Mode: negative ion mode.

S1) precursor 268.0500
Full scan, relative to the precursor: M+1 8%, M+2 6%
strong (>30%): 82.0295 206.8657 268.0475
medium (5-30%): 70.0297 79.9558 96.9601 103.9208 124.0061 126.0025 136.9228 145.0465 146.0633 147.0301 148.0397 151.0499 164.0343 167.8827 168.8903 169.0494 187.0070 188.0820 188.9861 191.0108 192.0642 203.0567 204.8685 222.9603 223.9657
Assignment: Mass differences fit HPO3 to 188.0820. By mass alone: 70.0297 C3H4NO-. No formula scored well. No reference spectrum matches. Retention time: 87 s. Energy setting: 15.

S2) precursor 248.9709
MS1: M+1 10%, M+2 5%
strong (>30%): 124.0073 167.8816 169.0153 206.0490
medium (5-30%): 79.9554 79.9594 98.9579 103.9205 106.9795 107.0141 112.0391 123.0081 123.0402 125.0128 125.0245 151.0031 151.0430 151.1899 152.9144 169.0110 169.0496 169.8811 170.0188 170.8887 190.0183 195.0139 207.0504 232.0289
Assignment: Best ion formula, uncertain: C7H5O8S-. Some main peaks are unassigned, so the spectrum may be mixed. Retention time: 72 s. Energy setting: 15.

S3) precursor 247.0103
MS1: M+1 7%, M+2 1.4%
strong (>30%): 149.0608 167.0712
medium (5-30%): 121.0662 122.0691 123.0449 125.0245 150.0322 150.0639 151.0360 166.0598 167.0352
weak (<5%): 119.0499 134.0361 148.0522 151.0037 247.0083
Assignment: Tentatively 3-(3-Hydroxyphenyl)propionic acid sulfate, O=C(O)CCc1cccc(OS(=O)(=O)O)c1 (C9H10O6S, [M-H]-). What was isolated is the M+2 isotope of that ion. Retention time: 139 s. Energy setting: 15.

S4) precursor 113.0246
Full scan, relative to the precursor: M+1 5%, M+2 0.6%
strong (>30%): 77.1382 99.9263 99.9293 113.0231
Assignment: Ion formula C5H5O3-; adduct and structure open. Some main peaks are unassigned, so the spectrum may be mixed. Retention time: 109 s. Energy setting: 15.

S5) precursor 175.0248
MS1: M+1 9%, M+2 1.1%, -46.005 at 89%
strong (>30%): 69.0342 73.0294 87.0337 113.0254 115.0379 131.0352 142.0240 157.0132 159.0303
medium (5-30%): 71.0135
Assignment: Ion formula C6H7O6-; adduct and structure open. Retention time: 50 s. Energy setting: 15.
Peak assignments: m/z 157.0132 C6H5O5- loss of H2O; m/z 131.0352 C5H7O4- loss of CO2; m/z 113.0254 C5H5O3- loss of CH2O3; m/z 73.0294 C3H5O2-; m/z 71.0135 C3H3O2-; m/z 69.0342 C4H5O-

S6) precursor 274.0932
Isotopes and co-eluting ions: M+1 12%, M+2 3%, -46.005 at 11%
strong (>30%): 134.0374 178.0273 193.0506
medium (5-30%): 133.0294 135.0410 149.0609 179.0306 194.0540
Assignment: Ranked ion formulas (unconfirmed): C11H16NO7- (79% of fragment height). Under C11H16NO7-: fragment formulas: 193.0506 C10H9O4-, 149.0609 C9H9O2-, 133.0294 C8H5O2-. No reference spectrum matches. Retention time: 125 s. Energy setting: 15.

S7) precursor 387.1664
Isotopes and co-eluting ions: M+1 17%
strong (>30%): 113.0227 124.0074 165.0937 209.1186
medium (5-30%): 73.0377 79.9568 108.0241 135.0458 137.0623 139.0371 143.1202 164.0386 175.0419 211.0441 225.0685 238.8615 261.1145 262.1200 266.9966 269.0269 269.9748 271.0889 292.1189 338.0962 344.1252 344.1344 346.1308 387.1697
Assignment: Best ion formula, uncertain: C18H27O9-. This scan alone may not settle the call. Some main peaks are unassigned, so the spectrum may be mixed. Retention time: 147 s. Energy setting: 15.

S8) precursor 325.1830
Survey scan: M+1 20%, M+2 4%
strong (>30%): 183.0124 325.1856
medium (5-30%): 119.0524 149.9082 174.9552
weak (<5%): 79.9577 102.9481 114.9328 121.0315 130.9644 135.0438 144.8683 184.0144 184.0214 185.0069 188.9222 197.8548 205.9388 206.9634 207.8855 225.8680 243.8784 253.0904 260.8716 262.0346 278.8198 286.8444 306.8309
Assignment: Best ion formula, uncertain: C18H29O3S-. The call may need more than this one scan. Retention time: 25 s. Energy setting: 15.
Chance of each structure for C18H30O3S [M-H]-: 0.10 4-dodecan-3-ylbenzenesulfonic acid, CCCCCCCCCC(CC)c1ccc(S(=O)(=O)O)cc1; 0.05 2-dodecylbenzenesulfonic acid, CCCCCCCCCCCCc1ccccc1S(=O)(=O)O; 0.04 4-dodecan-6-ylbenzenesulfonic acid, CCCCCCC(CCCCC)c1ccc(S(=O)(=O)O)cc1; 0.04 4-dodecan-5-ylbenzenesulfonic acid, CCCCCCCC(CCCC)c1ccc(S(=O)(=O)O)cc1; 0.03 Dodecylbenzenesulfonic acid, CCCCCCCCCCCCc1ccc(S(=O)(=O)O)cc1; 0.74 something else
Peak assignments: m/z 325.1856 C18H29O3S- (precursor); m/z 183.0124 C8H7O3S-; m/z 135.0438 C8H7O2-; m/z 121.0315 C4H9O2S-; m/z 119.0524 C5H11OS-

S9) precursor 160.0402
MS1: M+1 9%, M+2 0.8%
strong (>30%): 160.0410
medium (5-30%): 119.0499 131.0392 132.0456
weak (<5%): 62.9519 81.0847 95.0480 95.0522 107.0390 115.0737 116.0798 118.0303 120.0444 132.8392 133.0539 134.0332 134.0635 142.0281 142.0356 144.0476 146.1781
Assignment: C9H6NO2-; most likely C9H7NO2 as [M-H]-. No structure assigned. Retention time: 134 s. Energy setting: 15.

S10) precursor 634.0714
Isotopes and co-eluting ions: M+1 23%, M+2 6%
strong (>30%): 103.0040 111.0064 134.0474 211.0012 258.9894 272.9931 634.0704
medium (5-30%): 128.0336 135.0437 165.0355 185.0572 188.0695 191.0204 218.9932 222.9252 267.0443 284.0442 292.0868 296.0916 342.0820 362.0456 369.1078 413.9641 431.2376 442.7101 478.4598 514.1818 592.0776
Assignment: By mass alone: 103.0040 C3H3O4-. No formula scored well. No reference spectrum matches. Retention time: 63 s. Energy setting: 15.

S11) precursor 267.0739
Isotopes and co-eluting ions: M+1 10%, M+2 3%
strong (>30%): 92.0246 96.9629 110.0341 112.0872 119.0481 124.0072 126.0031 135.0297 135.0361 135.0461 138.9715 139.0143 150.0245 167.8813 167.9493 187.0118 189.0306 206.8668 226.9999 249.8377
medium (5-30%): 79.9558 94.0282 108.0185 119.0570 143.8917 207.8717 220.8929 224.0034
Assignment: Best ion formula, uncertain: C10H11N4O5-. Some main peaks are unassigned, so the spectrum may be mixed. Retention time: 71 s. Energy setting: 15.

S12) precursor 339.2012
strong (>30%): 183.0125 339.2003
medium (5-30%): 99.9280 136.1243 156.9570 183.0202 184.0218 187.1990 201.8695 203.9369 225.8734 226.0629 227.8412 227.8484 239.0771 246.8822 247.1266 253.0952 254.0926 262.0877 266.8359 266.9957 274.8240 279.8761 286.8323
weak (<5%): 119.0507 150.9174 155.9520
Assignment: Best ion formula, uncertain: C19H31O3S-. This scan alone may not settle the call. The spectrum may be mixed. Retention time: 22 s. Energy setting: 15.

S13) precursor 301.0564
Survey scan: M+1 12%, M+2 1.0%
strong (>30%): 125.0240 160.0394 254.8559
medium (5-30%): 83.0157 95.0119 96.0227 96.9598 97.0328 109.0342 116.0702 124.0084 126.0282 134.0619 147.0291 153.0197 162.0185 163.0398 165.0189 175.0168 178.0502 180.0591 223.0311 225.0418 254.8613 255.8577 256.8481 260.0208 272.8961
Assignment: Best ion formula, uncertain: C12H13O9-. Some main peaks are unassigned, so the spectrum may be mixed. Retention time: 83 s. Energy setting: 15.

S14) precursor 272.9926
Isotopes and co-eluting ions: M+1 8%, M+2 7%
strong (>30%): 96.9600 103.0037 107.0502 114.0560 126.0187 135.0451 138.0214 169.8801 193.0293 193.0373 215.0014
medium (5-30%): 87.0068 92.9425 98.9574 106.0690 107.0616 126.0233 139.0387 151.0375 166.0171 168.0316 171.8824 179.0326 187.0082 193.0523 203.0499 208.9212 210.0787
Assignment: Mass differences fit SO3 to 193.0373, C6H8O6 to 96.9600. By mass alone: 103.0037 C3H3O4-. No formula scored well. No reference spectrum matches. Retention time: 66 s. Energy setting: 15.

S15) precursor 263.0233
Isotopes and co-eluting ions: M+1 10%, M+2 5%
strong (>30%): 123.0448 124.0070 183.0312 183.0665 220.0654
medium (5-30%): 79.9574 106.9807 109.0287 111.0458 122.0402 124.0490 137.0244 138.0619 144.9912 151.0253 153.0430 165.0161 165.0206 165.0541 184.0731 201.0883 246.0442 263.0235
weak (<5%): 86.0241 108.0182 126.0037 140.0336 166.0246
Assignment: Best ion formula, uncertain: C9H11O7S-. Retention time: 104 s. Energy setting: 15.
Chance of each structure for C9H12O7S [M-H]-: 0.18 COc1cc(C(O)CO)ccc1OS(=O)(=O)O; 0.82 something else
Peak assignments: m/z 263.0235 C9H11O7S- (precursor); m/z 183.0665 C9H11O4- loss of SO3; m/z 183.0312 C8H7O5- loss of CH4O2S; m/z 165.0206 C8H5O4- loss of CH6O3S; m/z 151.0253 C4H7O6-; m/z 137.0244 C7H5O3-; m/z 123.0448 C7H7O2-; m/z 111.0458 C6H7O2-; m/z 109.0287 C6H5O2-; m/z 106.9807 C2H3O3S-

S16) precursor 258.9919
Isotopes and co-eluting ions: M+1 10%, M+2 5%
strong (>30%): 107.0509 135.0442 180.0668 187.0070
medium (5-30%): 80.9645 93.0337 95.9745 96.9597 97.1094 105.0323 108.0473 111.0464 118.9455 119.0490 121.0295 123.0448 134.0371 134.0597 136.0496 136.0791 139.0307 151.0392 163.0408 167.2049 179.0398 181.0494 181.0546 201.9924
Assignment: Best ion formula, uncertain: C9H7O7S-. Retention time: 96 s. Energy setting: 15.
Chance of each structure for C9H8O7S [M-H]-: 0.06 2-oxo-3-[4-(sulfooxy)phenyl]propanoic acid, O=C(O)C(=O)Cc1ccc(OS(=O)(=O)O)cc1; 0.05 2-hydroxy-3-(4-sulfooxyphenyl)prop-2-enoic acid, O=C(O)C(O)=Cc1ccc(OS(=O)(=O)O)cc1; 0.05 Caffeic acid 4-O-sulfate, O=C(O)C=Cc1ccc(OS(=O)(=O)O)c(O)c1; 0.04 caffeic acid 3-sulfate, O=C(O)C=Cc1ccc(O)c(OS(=O)(=O)O)c1; 0.80 something else
Peak assignments: m/z 187.0070 C7H7O4S- loss of C2O3; m/z 163.0408 C9H7O3- loss of O4S; m/z 151.0392 C8H7O3-; m/z 135.0442 C8H7O2-; m/z 123.0448 C7H7O2-; m/z 121.0295 C7H5O2-; m/z 119.0490 C8H7O-; m/z 111.0464 C6H7O2-; m/z 107.0509 C7H7O-; m/z 96.9597 HO4S-; m/z 93.0337 C6H5O-; m/z 80.9645 HO3S-

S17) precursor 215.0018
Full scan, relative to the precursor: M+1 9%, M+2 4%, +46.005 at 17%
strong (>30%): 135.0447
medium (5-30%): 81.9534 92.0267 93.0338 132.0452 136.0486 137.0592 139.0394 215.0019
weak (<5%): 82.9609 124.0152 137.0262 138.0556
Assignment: Mass differences fit SO3 to 135.0447. Ranked ion formulas (unconfirmed): C8H7O5S- (46% of fragment height). Top candidate: [M-H]- of C8H8O5S. Under C8H7O5S-: fragments: 139.0394 C7H7O3-, 135.0447 C8H7O2-, 93.0338 C6H5O-. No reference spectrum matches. Retention time: 134 s. Energy setting: 15.

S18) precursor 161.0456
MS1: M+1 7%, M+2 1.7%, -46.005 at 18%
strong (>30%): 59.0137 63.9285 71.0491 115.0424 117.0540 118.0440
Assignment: Ion formula C6H9O5-; adduct and structure open. Retention time: 63 s. Energy setting: 15.

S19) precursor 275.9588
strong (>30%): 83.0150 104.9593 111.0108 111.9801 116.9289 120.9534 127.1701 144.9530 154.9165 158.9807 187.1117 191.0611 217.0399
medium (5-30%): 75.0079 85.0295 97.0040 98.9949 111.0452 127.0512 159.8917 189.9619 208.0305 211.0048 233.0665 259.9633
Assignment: By mass alone: 75.0079 C2H3O3-. No formula scored well. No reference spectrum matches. Retention time: 42 s. Energy setting: 15.

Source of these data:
Mass spectrometer: Waters SYNAPT G2-S
